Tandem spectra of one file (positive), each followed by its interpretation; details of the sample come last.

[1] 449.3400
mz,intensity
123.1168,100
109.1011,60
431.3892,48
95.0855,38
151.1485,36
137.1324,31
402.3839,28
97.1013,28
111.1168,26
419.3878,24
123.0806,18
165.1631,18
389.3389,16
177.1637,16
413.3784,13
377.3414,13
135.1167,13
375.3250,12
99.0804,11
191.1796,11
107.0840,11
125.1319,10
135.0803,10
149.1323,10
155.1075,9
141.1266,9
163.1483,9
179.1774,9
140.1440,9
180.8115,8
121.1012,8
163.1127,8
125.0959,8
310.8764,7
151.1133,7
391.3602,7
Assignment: Fragments with one fitting formula: 163.1483 C12H19+, 163.1127 C11H15O+, 155.1075 C9H15O2+, 151.1485 C11H19+, 149.1323 C11H17+, 140.1440 C9H18N+, 137.1324 C10H17+, 135.1167 C10H15+, 125.1319 C9H17+, 123.1168 C9H15+, 121.1012 C9H13+, 111.1168 C8H15+, 109.1011 C8H13+, 97.1013 C7H13+, 95.0855 C7H11+. Retention time: 2139 s.

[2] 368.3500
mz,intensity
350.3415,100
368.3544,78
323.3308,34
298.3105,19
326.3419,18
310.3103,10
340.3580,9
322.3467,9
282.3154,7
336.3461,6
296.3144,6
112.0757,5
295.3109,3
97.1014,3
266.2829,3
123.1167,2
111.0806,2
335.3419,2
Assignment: Ion formula probably C23H46NO2+. A better scan would help confirm this. Retention time: 2094 s.
Peaks: 282.3154 C19H40N+ loss of C4H6O2; 298.3105 C19H40NO+ loss of C4H6O; 310.3103 C20H40NO+ loss of C3H6O; 322.3467 C22H44N+ loss of CH2O2; 323.3308 C22H43O+ loss of CH3NO; 326.3419 C21H44NO+ loss of C2H2O; 340.3580 C22H46NO+ loss of CO; 350.3415 C23H44NO+ loss of H2O; 368.3544 precursor

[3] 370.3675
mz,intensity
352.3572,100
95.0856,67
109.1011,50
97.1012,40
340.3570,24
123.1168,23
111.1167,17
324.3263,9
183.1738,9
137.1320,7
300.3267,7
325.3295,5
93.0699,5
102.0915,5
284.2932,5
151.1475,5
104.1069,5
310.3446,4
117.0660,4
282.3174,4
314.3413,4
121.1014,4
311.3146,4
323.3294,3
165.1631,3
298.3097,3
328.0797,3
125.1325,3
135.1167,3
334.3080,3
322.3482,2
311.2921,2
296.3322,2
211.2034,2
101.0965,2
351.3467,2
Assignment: Tentatively 3-hydroxyoctadecanoyl amylamine, CCCCCCCCCCCCCCCC(O)CC(=O)NCCCCC or a related isomer (C23H47NO2, [M+H]+). Retention time: 2155 s.
Peaks: 93.0699 C7H9+; 95.0856 C7H11+; 97.1012 C7H13+; 102.0915 C5H12NO+; 104.1069 C5H14NO+; 109.1011 C8H13+; 111.1167 C8H15+; 121.1014 C9H13+; 123.1168 C9H15+; 137.1320 C10H17+; 151.1475 C11H19+; 183.1738 C12H23O+ loss of C11H25NO; 282.3174 C19H40N+ loss of C4H8O2; 284.2932 C18H38NO+ loss of C5H10O; 300.3267 C19H42NO+ loss of C4H6O; 310.3446 C21H44N+ loss of C2H4O2; 314.3413 C20H44NO+ loss of C3H4O; 324.3263 C21H42NO+ loss of C2H6O; 340.3570 C22H46NO+ loss of CH2O; 352.3572 C23H46NO+ loss of H2O

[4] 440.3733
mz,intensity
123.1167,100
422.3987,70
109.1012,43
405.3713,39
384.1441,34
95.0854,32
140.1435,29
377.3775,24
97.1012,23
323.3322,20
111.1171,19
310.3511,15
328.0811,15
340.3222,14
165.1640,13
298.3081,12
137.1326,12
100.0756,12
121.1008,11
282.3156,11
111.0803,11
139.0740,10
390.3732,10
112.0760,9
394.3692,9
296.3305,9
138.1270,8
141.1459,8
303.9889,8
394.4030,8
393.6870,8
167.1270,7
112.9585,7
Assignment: Ion formula probably C26H50NO4+. Retention time: 2147 s.
Peaks: 95.0854 C7H11+; 97.1012 C7H13+; 100.0756 C5H10NO+; 109.1012 C8H13+; 111.0803 C7H11O+; 111.1171 C8H15+; 112.0760 C6H10NO+; 121.1008 C9H13+; 123.1167 C9H15+; 137.1326 C10H17+; 138.1270 C9H16N+; 140.1435 C9H18N+; 165.1640 C12H21+; 282.3156 C19H40N+ loss of C7H10O4; 296.3305 C20H42N+ loss of C6H8O4; 323.3322 C22H43O+ loss of C4H7NO3; 340.3222 C21H42NO2+ loss of C5H8O2; 394.3692 C25H48NO2+ loss of CH2O2

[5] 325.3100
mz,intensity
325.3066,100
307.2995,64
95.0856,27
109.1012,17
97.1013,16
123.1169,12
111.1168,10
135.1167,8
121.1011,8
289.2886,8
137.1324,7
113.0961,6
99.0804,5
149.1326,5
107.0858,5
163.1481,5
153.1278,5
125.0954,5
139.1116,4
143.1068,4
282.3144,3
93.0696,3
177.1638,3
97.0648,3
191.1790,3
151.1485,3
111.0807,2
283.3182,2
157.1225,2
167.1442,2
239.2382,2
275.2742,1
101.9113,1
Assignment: Likely formula C21H40O2 ([M+H]+, ion C21H41O2+). Retention time: 2100 s.
Peaks: 93.0696 C7H9+; 95.0856 C7H11+; 97.0648 C6H9O+; 97.1013 C7H13+; 99.0804 C6H11O+; 107.0858 C8H11+; 109.1012 C8H13+; 111.1168 C8H15+; 113.0961 C7H13O+; 121.1011 C9H13+; 123.1169 C9H15+; 125.0954 C8H13O+; 135.1167 C10H15+ loss of C11H26O2; 137.1324 C10H17+ loss of C11H24O2; 139.1116 C9H15O+ loss of C12H26O; 143.1068 C8H15O2+ loss of C13H26; 149.1326 C11H17+ loss of C10H24O2; 151.1485 C11H19+ loss of C10H22O2; 153.1278 C10H17O+ loss of C11H24O; 163.1481 C12H19+ loss of C9H22O2; 177.1638 C13H21+ loss of C8H20O2; 289.2886 C21H37+ loss of 2 H2O; 307.2995 C21H39O+ loss of H2O; 325.3066 precursor

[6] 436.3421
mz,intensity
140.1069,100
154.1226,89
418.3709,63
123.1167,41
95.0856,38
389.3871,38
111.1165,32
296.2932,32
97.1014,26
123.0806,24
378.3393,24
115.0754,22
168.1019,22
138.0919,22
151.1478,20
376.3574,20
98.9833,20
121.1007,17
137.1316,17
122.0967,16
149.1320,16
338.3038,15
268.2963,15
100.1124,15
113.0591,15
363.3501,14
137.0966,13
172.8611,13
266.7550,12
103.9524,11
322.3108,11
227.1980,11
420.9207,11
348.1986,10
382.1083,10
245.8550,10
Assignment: Ion formula probably C26H46NO4+. Retention time: 2145 s.
Peaks: 95.0856 C7H11+; 97.1014 C7H13+; 100.1124 C6H14N+; 111.1165 C8H15+; 113.0591 C6H9O2+; 115.0754 C6H11O2+; 121.1007 C9H13+; 122.0967 C8H12N+; 123.0806 C8H11O+; 123.1167 C9H15+; 137.0966 C9H13O+; 137.1316 C10H17+; 138.0919 C8H12NO+; 140.1069 C8H14NO+; 149.1320 C11H17+; 151.1478 C11H19+; 154.1226 C9H16NO+; 168.1019 C9H14NO2+; 296.2932 C19H38NO+ loss of C7H8O3; 322.3108 C21H40NO+ loss of C5H6O3; 338.3038 C21H40NO2+ loss of C5H6O2; 378.3393 C24H44NO2+ loss of C2H2O2

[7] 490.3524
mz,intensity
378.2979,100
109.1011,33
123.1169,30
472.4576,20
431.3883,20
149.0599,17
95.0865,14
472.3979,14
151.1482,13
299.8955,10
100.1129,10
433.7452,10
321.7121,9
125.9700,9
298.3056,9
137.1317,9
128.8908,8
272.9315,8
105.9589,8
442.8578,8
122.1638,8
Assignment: Ion formula probably C29H48NO5+. A better scan would help confirm this. Retention time: 2124 s.
Peaks: 95.0865 C7H11+; 100.1129 C6H14N+; 109.1011 C8H13+; 123.1169 C9H15+; 137.1317 C10H17+; 149.0599 C9H9O2+; 151.1482 C11H19+; 378.2979 C23H40NO3+ loss of C6H8O2

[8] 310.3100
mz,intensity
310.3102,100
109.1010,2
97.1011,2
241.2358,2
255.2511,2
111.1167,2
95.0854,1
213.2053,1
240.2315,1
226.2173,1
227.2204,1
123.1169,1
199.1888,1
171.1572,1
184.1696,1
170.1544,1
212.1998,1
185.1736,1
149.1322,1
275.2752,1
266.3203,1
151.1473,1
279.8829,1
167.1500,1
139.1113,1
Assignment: Likely formula C20H39NO ([M+H]+, ion C20H40NO+). Retention time: 2088 s.
Peaks: 95.0854 C7H11+; 97.1011 C7H13+; 109.1010 C8H13+; 111.1167 C8H15+ loss of C12H25NO; 123.1169 C9H15+ loss of C11H25NO; 139.1113 C9H15O+ loss of C11H25N; 149.1322 C11H17+ loss of C9H23NO; 151.1473 C11H19+ loss of C9H21NO; 170.1544 C10H20NO+ loss of C10H20; 184.1696 C11H22NO+ loss of C9H18; 212.1998 C13H26NO+ loss of C7H14; 226.2173 C14H28NO+ loss of C6H12; 240.2315 C15H30NO+ loss of C5H10; 275.2752 C20H35+ loss of H2O + NH3; 310.3102 precursor

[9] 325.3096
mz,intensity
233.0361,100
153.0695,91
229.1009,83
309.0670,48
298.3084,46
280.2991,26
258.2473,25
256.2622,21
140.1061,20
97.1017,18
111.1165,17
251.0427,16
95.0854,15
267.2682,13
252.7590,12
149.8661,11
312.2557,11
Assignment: Ion formula probably C21H41O2+. This ion alone may not settle the call. Retention time: 2164 s.

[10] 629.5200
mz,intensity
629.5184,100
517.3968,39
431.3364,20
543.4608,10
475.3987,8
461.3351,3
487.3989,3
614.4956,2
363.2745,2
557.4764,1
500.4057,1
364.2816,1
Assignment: Reads as inorganic or metal-containing ion. A better scan would help confirm this. Retention time: 2138 s.

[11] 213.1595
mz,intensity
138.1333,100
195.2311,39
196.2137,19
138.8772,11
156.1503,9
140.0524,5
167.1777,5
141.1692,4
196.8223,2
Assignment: Ion formula probably C11H21N2O2+. Some main peaks are unassigned, so the spectrum may be mixed. Retention time: 2096 s.

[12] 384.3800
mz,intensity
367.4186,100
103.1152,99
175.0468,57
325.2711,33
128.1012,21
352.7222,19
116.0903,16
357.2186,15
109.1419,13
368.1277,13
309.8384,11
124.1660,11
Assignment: Ion formula probably C24H50NO2+. A better scan would help confirm this. Some main peaks are unassigned, so the spectrum may be mixed. Retention time: 2130 s.

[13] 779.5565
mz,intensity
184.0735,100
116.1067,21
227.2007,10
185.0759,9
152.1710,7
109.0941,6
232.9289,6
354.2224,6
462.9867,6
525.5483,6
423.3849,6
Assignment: Tentatively the lipid PS 34:1 (C40H76NO10P, [M+NH4]+). Retention time: 2159 s.
Peaks: 116.1067 C6H14NO+; 184.0735 C5H15NO4P+; 227.2007 C14H27O2+; 354.2224 C26H28N+

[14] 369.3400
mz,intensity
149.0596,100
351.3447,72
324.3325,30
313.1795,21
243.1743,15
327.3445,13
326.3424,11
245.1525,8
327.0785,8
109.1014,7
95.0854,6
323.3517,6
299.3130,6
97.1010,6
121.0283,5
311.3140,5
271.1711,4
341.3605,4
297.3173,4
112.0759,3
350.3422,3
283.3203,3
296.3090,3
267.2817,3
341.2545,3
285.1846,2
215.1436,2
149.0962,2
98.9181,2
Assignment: Fragments with one fitting formula: 109.1014 C8H13+, 97.1010 C7H13+, 95.0854 C7H11+. Retention time: 2089 s.

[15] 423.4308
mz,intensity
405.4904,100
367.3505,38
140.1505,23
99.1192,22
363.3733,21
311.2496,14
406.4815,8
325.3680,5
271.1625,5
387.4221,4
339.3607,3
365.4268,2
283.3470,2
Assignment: Ion formula probably C27H55N2O+. A better scan would help confirm this. Some main peaks are unassigned, so the spectrum may be mixed. Retention time: 2120 s.

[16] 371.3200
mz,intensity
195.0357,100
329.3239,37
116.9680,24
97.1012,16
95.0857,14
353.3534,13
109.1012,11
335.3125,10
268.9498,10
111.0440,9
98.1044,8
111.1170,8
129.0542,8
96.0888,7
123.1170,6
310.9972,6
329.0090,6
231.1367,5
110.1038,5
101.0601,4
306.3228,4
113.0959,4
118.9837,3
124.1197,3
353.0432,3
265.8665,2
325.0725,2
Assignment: Fragments with one fitting formula: 123.1170 C9H15+, 111.1170 C8H15+, 109.1012 C8H13+, 97.1012 C7H13+, 95.0857 C7H11+. Retention time: 2098 s.

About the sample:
Organism: Homo sapiens
MS platform: LTQ Orbitrap Velos
Preparation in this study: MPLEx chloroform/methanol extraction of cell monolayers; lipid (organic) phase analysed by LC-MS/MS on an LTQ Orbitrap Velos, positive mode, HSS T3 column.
Time: 48 h
Method: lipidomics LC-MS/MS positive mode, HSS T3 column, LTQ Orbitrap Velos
Material: primary human airway epithelial cells
Treatment: icMERS-CoV infection
Study: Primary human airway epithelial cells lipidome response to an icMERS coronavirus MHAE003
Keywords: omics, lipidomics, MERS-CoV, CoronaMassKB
